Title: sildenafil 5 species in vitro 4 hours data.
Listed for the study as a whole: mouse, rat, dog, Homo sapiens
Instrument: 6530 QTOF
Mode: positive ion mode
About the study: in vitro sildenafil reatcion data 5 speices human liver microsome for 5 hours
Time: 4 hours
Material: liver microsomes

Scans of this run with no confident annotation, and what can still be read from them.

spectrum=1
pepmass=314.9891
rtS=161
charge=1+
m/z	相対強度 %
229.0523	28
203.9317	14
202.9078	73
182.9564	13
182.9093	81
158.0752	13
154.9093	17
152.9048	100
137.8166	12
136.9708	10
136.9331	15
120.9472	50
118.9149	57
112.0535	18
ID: Likely inorganic or metal-containing ion.

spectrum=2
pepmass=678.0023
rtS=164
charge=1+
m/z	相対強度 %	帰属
447.9832	21
371.2394	35
368.0180	54
350.0118	36
336.9494	69	C4H12KO11P2+
330.9419	100
330.0616	92
312.9193	38
312.0525	63
216.9028	28
214.9520	25
212.8447	40
174.0227	42
136.0594	56
ID: Best ion formula, uncertain: C15H24KN5O17P3+.

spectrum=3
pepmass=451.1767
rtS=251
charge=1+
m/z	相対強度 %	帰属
390.1307	11
310.1364	32	C15H22N2O3S+•
309.1325	56	C12H17N6O4+
297.0976	11
283.1189	10	C7H19N6O4S+
282.1145	14
281.1025	100	C12H15N3O5+•
267.1081	10
265.1111	13	C11H21O5S+
265.0736	11
240.0641	26
239.0913	18
217.1080	11	C10H17O5+
216.8984	16
ID: Best ion formula, uncertain: C19H27N6O5S+.
Structure candidates for C19H26N6O5S [M+H]+, most likely first: CCOc1ccc(S(=O)(=O)NCCN)cc1-c1nn2c(C(O)CC)nc(C)c2c(=O)[nH]1 (in silico) (5%); CCCc1nc(CO)c2c(=O)[nH]c(-c3cc(S(=O)(=O)NCCN)ccc3OCC)nn12 (in silico) (4%); CCOc1ccc(S(=O)(=O)NCCN)cc1-c1nc2c(CC(C)O)nn(C)c2c(=O)[nH]1 (4%); other (87%)

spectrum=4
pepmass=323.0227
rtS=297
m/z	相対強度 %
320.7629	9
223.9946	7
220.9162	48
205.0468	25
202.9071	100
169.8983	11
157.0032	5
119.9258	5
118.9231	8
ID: Likely inorganic or metal-containing ion.

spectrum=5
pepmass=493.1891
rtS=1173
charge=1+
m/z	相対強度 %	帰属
435.1833	11	C19H27N6O4S+ (C2H2O2 lost)
393.1121	15	C18H21N2O6S+
365.0933	18	C15H17N4O5S+
319.0405	12	C14H11N2O5S+
315.1592	13
311.1505	15
299.1077	21
284.1175	33	C10H22NO6S+
283.1176	100	C12H17N3O5+•
268.0872	22
254.8336	8
240.0982	8	C10H14N3O4+
136.0410	33
101.0702	16
ID: Ion C21H29N6O6S+, likely [M+H]+ of C21H28N6O6S; structure open. A better scan would help confirm this.

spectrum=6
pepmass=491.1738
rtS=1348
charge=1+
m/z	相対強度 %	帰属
380.0643	8
312.1552	22
311.1489	20	C14H21N3O5+•
299.1479	14
284.1291	13
283.1211	100
282.1142	10
268.0923	11
255.1220	13
255.0870	17
254.0924	26
239.0858	10
226.0860	8	C6H16N3O4S+
213.9151	14
ID: Best ion formula, uncertain: C21H27N6O6S+. A better scan would help confirm this.

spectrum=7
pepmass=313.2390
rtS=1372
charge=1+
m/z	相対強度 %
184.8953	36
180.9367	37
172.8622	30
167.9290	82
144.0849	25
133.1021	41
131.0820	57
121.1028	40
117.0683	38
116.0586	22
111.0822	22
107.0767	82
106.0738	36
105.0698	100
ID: Best ion formula, uncertain: C18H33O4+. A better scan would help confirm this. Much of the strong signal is not assigned to this ion.

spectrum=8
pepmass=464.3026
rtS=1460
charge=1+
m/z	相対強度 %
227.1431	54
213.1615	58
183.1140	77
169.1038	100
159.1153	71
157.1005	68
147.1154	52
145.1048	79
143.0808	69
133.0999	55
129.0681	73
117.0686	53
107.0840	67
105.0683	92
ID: Best ion formula, uncertain: C26H42NO6+. A better scan would help confirm this. Much of the strong signal is not assigned to this ion.

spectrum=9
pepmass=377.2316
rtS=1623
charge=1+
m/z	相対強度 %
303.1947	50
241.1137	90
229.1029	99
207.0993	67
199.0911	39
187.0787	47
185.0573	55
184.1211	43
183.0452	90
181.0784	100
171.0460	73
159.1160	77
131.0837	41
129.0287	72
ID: Composition C20H34NaO5+; not identified further. This ion alone may not settle the call. Much of the strong signal is not assigned to this ion.

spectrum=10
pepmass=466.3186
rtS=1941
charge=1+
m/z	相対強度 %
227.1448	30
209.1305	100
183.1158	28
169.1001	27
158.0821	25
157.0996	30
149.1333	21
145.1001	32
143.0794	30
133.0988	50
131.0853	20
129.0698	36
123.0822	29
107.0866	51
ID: Best ion formula, uncertain: C26H44NO6+.

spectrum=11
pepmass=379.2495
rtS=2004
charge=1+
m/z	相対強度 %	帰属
181.0960	20
159.1055	13
157.1015	16	C12H13+
145.1007	39
141.0703	58	C11H9+
136.0854	21
130.0709	14
127.0555	26	C10H7+
119.0804	34
117.0647	47
109.0560	35
107.0860	60	C8H11+
107.0488	22	C7H7O+
105.0700	100	C8H9+
ID: Best ion formula, uncertain: C22H35O5+.

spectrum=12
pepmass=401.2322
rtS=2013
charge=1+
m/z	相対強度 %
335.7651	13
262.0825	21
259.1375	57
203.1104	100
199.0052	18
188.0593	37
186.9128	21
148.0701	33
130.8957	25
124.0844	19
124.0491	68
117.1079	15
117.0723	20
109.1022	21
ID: Best ion formula, uncertain: C22H34NaO5+. This ion alone may not settle the call. Much of the strong signal is not assigned to this ion.

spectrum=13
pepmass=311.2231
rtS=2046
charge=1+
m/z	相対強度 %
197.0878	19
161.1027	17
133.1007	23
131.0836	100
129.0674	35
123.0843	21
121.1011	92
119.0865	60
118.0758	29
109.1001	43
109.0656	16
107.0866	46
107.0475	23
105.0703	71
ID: Best ion formula, uncertain: C18H31O4+. Much of the strong signal is not assigned to this ion.

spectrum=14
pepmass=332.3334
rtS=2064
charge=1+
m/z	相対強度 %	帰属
120.0894	11
119.0863	100	C9H11+
117.0707	29	C9H9+
104.0627	5
103.0561	5
ID: Tentatively dodecyl-[(4-ethylphenyl)methyl]-dimethylazanium, CCCCCCCCCCCC[N+](C)(C)Cc1ccc(CC)cc1 or a related isomer (C23H42N, [M]+).
Structure candidates for C23H42N [M]+, most likely first: dodecyl-[(4-ethylphenyl)methyl]-dimethylazanium, CCCCCCCCCCCC[N+](C)(C)Cc1ccc(CC)cc1 (58%); other (42%)
